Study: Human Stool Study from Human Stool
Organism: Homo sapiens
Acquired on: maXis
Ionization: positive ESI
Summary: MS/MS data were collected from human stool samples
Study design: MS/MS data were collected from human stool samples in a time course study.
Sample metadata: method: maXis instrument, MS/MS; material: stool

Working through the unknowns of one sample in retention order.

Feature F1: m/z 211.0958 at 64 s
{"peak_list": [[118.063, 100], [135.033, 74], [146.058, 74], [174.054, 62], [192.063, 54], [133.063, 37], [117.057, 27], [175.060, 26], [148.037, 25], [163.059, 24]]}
Not annotated.

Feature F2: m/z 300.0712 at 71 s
{"peak_list": [[148.040, 100, "C8H6NO2+"], [166.048, 74], [154.049, 27, "C7H8NO3+"], [136.037, 27], [172.040, 21, "C10H6NO2+"], [134.056, 17], [178.050, 16, "C9H8NO3+"], [170.055, 15], [149.041, 14], [190.051, 13, "C10H8NO3+"]]}
C12H14NO8+; most likely C12H13NO8 as [M+H]+. No structure assigned. (p = 0.74).
Possible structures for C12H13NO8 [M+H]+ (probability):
- 2-(4,5-dimethoxy-2-nitrophenyl)butanedioic acid, COc1cc(C(CC(=O)O)C(=O)O)c([N+](=O)[O-])cc1OC (0.47)
- 2-acetyloxy-2-(4,5-dimethoxy-2-nitrophenyl)acetic acid, COc1cc(C(OC(C)=O)C(=O)O)c([N+](=O)[O-])cc1OC (0.05)
- none of these (0.48)

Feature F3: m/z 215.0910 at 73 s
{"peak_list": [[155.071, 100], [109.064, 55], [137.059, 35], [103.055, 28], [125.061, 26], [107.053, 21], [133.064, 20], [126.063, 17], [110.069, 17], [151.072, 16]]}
Tentative composition C10H15O5+. Some main peaks are unassigned, so the spectrum may be mixed.

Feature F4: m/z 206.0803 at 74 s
{"peak_list": [[146.059, 100, "C9H8NO+ (loss of C2H4O2)"], [118.065, 66, "C8H8N+ (loss of C3H4O3)"], [143.073, 57, "C10H9N+•"], [132.081, 52, "C9H10N+ (loss of C2H2O3)"], [144.079, 47], [142.065, 27, "C10H8N+ (loss of CH2O2 + H2O)"], [115.054, 20, "C9H7+ (loss of C2H5NO3)"], [170.061, 19, "C11H8NO+ (loss of 2 H2O)"], [160.040, 17, "C9H6NO2+ (loss of C2H6O)"], [178.052, 17]]}
[M+H]+ of C11H11NO3; best candidate, uncertain: Indolelactic acid, O=C(O)C(O)Cc1c[nH]c2ccccc12. (p = 0.57).
Possible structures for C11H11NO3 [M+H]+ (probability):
- Indolelactic acid, O=C(O)C(O)Cc1c[nH]c2ccccc12 (0.57)
- none of these (0.43)

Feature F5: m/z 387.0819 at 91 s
{"peak_list": [[178.050, 100, "C9H8NO3+"], [196.060, 95, "C9H10NO4+"], [351.060, 79, "C18H11N2O6+ (loss of 2 H2O)"], [369.071, 59, "C18H13N2O7+ (loss of H2O)"], [136.039, 42, "C7H6NO2+"], [190.049, 31, "C10H8NO3+"], [333.050, 30], [352.060, 21], [108.044, 13, "C6H6NO+"], [263.042, 12, "C12H9NO6+•"]]}
C18H15N2O8+; most likely C18H14N2O8 as [M+H]+. No structure assigned. This scan alone may not settle the call. (p = 0.74)

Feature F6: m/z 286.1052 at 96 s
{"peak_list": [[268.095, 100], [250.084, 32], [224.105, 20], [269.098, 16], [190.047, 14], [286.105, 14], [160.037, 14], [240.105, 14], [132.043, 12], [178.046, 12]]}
Mass differences fit H2O to 268.095, 2 H2O to 250.084. Ranked ion formulas (unconfirmed): C9H21NO7P+ 0.75. If right, neutral C9H20NO7P, [M+H]+. If C9H21NO7P+: peaks explained: 268.095 C9H19NO6P+, 250.084 C9H17NO5P+, 224.105 C8H19NO4P+, 190.047 C3H13NO6P+, 160.037 C2H11NO5P+, 132.043 C8H6NO+.

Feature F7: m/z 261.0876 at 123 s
{"peak_list": [[170.060, 100, "C11H8NO+ (loss of C2H5NO3)"], [188.070, 37, "C11H10NO2+ (loss of C2H3NO2)"], [107.049, 35, "C7H7O+"], [136.039, 21, "C7H6NO2+"], [121.067, 21], [120.083, 18], [126.089, 14], [244.056, 13], [159.091, 12, "C10H11N2+"], [141.101, 12]]}
C13H13N2O4+; most likely C13H12N2O4 as [M+H]+. No structure assigned. (p = 0.79).
Possible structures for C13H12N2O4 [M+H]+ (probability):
- O=C(O)C1Cc2c([nH]c3ccccc23)C(C(=O)O)N1 (0.32)
- none of these (0.68)

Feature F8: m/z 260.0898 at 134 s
{"peak_list": [[107.047, 100, "C5H8NaO+"], [170.058, 64, "C9H9NNaO+ (loss of C3H6O3)"], [188.070, 26, "C11H10NO2+ (loss of CH5NaO2)"], [142.064, 20, "C8H9NNa+"], [244.057, 18, "C11H11NNaO4+ (loss of CH4)"], [198.111, 17], [123.040, 16], [160.073, 16, "C8H11NNaO+"], [171.057, 16], [108.050, 16]]}
Tentative composition C12H15NNaO4+. (p = 0.55)

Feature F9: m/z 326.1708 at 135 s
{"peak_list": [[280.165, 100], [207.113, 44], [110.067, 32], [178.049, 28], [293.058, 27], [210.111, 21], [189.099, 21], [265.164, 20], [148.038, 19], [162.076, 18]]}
Mass differences fit CH2O2 to 280.165.

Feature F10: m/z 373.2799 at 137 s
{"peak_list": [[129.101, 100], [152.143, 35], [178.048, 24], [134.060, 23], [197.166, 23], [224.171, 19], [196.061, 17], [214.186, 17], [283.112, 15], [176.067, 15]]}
Fragments with one fitting formula: 152.143 C10H18N+.

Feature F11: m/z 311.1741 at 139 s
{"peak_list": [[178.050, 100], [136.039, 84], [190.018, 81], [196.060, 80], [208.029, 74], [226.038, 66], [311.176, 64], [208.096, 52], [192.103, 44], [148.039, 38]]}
Not annotated.

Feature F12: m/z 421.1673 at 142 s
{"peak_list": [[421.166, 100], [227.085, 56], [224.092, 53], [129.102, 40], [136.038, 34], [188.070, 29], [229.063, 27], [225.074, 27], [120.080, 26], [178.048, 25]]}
Fragments with one fitting formula: 120.080 C8H10N+. Often a marker: 120.080 (phenylalanine immonium); isomers are possible.

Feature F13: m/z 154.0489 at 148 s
{"peak_list": [[108.044, 100, "C6H6NO+ (loss of CH2O2)"], [136.039, 56, "C7H6NO2+ (loss of H2O)"], [107.049, 15], [146.061, 12], [109.044, 11], [112.077, 7], [132.079, 7], [113.962, 7], [137.043, 7], [147.065, 6]]}
C7H8NO3+; most likely C7H7NO3 as [M+H]+. No structure assigned. This scan alone may not settle the call. (p = 0.75).
Possible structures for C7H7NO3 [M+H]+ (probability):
- 5-Aminosalicylic acid, Nc1ccc(O)c(C(=O)O)c1 (0.12)
- O=C1C=CC(CO)=CC1=NO (0.07)
- 2-Amino-5-hydroxybenzoic acid, Nc1ccc(O)cc1C(=O)O (0.06)
- 3-Hydroxyanthranilic acid, Nc1c(O)cccc1C(=O)O (0.05)
- 4-methyl-2-nitrophenol, Cc1ccc(O)c([N+](=O)[O-])c1 (0.04)
- none of these (0.66)

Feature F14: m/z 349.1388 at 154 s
{"peak_list": [[331.128, 100, "C17H19N2O5+ (loss of H2O)"], [178.048, 69], [299.103, 60, "C16H15N2O4+ (loss of CH6O2)"], [136.039, 54, "C7H6NO2+"], [300.111, 47, "C16H16N2O4+•"], [349.136, 42, "C17H21N2O6+ precursor"], [196.061, 30, "C9H10NO4+"], [332.128, 28], [227.116, 23, "C14H15N2O+"], [271.109, 23, "C15H15N2O3+ (loss of C2H6O3)"]]}
C17H21N2O6+; most likely C17H20N2O6 as [M+H]+. No structure assigned. (p = 0.78)

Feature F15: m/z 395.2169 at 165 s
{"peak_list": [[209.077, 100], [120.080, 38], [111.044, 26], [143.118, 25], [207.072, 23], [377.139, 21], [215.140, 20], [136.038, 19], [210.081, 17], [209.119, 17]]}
Fragments with one fitting formula: 120.080 C8H10N+. Often a marker: 120.080 (phenylalanine immonium); isomers are possible.

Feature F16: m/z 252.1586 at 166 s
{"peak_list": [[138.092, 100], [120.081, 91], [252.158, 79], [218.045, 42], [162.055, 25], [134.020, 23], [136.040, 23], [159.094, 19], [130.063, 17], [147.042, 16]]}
Tentative composition C14H22NO3+. This scan alone may not settle the call.

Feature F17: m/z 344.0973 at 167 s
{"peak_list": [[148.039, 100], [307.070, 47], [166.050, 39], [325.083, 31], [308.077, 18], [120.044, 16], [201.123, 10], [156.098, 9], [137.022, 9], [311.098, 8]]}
C17H15N2O6+; most likely C17H14N2O6 as [M+H]+. No structure assigned. What was isolated is the M+1 isotope of that ion. (p = 0.75)

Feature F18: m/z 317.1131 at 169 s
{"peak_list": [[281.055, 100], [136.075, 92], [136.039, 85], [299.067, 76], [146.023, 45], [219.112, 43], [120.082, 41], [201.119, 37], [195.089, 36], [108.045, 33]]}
Fragments with one fitting formula: 120.082 C8H10N+. Often a marker: 120.082 (phenylalanine immonium); isomers are possible.

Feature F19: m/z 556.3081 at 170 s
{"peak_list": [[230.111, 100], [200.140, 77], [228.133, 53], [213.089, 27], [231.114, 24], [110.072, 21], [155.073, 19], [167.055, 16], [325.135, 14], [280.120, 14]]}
Unknown.

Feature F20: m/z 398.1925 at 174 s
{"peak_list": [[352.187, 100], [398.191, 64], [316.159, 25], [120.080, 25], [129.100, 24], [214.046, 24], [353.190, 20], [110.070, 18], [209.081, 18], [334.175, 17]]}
Mass differences fit CH2O2 to 352.187, CH2O2 + H2O to 334.175.

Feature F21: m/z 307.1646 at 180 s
{"peak_list": [[147.044, 100, "C9H7O2+"], [209.129, 71, "C11H17N2O2+ (loss of C5H6O2)"], [119.050, 40], [161.126, 17], [307.168, 15, "C16H23N2O4+ precursor"], [120.081, 14, "C8H10N+"], [129.101, 14], [147.090, 12], [130.087, 11, "C6H12NO2+"], [288.114, 11]]}
Tentative composition C16H23N2O4+. (p = 0.57)

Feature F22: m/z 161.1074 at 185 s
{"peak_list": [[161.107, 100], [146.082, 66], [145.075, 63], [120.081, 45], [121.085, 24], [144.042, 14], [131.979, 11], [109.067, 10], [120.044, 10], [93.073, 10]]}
The ion is C10H13N2+. This scan alone may not settle the call.

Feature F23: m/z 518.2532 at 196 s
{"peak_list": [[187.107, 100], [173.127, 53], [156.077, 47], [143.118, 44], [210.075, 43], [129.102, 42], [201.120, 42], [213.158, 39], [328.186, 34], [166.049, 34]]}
No annotation.

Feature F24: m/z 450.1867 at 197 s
{"peak_list": [[432.175, 100, "C21H26N3O7+ (loss of H2O)"], [450.187, 60, "C21H28N3O8+ precursor"], [342.143, 25, "C18H20N3O4+"], [433.177, 22], [201.121, 19], [360.155, 17, "C18H22N3O5+ (loss of C3H6O3)"], [324.133, 17, "C18H18N3O3+"], [192.065, 15, "C10H10NO3+"], [414.163, 15, "C21H24N3O6+ (loss of 2 H2O)"], [136.077, 14]]}
Tentative composition C21H28N3O8+. (p = 0.52)

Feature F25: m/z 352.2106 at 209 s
{"peak_list": [[334.199, 100, "C19H28NO4+ (loss of H2O)"], [132.067, 32], [136.039, 28, "C7H6NO2+"], [335.205, 25], [352.209, 22, "C19H30NO5+ precursor"], [110.069, 20], [150.054, 18, "C8H8NO2+"], [350.180, 17], [225.086, 17], [316.188, 17, "C19H26NO3+ (loss of 2 H2O)"]]}
Tentative composition C19H30NO5+. (p = 0.63)

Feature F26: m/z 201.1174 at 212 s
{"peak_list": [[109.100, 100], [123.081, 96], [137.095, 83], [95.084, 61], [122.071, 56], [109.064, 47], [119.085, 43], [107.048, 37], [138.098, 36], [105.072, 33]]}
Unknown.

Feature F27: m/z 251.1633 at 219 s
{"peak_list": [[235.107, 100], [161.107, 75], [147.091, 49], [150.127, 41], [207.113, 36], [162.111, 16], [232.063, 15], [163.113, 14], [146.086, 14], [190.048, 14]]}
Fragments with one fitting formula: 163.113 C11H15O+.

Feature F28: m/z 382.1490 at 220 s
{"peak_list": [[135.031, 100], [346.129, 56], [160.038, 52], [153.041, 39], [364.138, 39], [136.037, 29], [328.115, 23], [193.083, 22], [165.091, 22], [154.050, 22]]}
Mass differences fit H2O to 364.138, 2 H2O to 346.129, 3 H2O to 328.115. Ranked ion formulas (unconfirmed): C18H24NO8+ 0.85. If right, neutral C18H23NO8, [M+H]+. If C18H24NO8+: fragment formulas: 364.138 C18H22NO7+, 346.129 C18H20NO6+, 165.091 C10H13O2+, 160.038 C9H6NO2+, 154.050 C7H8NO3+.

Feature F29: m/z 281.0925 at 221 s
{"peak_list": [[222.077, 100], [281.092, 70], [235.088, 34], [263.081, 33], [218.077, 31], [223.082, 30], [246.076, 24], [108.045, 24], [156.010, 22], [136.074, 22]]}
C16H13N2O3+; most likely C16H12N2O3 as [M+H]+. No structure assigned.

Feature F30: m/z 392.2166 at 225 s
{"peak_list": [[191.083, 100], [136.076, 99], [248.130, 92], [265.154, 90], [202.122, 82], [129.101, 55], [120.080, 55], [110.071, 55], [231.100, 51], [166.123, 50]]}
Fragments with one fitting formula: 120.080 C8H10N+. Often a marker: 120.080 (phenylalanine immonium); isomers are possible.

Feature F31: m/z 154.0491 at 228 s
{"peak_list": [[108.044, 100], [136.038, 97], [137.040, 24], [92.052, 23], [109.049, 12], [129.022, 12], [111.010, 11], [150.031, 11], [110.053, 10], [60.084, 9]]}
Mass differences fit H2O to 136.038, CH2O2 to 108.044. Ranked ion formulas (unconfirmed): C7H8NO3+ 0.92. If right, neutral C7H7NO3, [M+H]+. If C7H8NO3+: assigned ions: 136.038 C7H6NO2+, 108.044 C6H6NO+. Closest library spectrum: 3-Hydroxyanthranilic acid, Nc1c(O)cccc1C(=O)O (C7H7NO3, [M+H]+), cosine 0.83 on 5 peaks; too weak to name it.

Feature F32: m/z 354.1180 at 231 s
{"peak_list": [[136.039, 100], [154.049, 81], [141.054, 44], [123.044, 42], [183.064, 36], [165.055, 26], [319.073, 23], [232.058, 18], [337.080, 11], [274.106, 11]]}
Ranked ion formulas (unconfirmed): C16H20NO8+ 0.75. If C16H20NO8+: fragments: 274.106 C15H16NO4+, 183.064 C9H11O4+, 165.055 C9H9O3+, 154.049 C7H8NO3+, 141.054 C7H9O3+, 123.044 C7H7O2+.

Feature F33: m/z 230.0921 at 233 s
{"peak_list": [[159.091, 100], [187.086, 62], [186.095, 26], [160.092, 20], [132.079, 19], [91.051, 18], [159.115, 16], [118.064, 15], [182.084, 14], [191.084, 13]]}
Tentative composition C12H12N3O2+. Some main peaks are unassigned, so the spectrum may be mixed.

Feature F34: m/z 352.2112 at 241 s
{"peak_list": [[120.080, 100, "C8H10N+"], [157.135, 80], [268.168, 56, "C18H22NO+ (loss of CH8O4)"], [334.197, 52], [298.179, 44, "C19H24NO2+ (loss of 3 H2O)"], [352.212, 40, "C19H30NO5+ precursor"], [132.064, 36], [274.178, 35], [335.200, 31], [188.070, 30, "C11H10NO2+"]]}
Tentative composition C19H30NO5+. (p = 0.84)
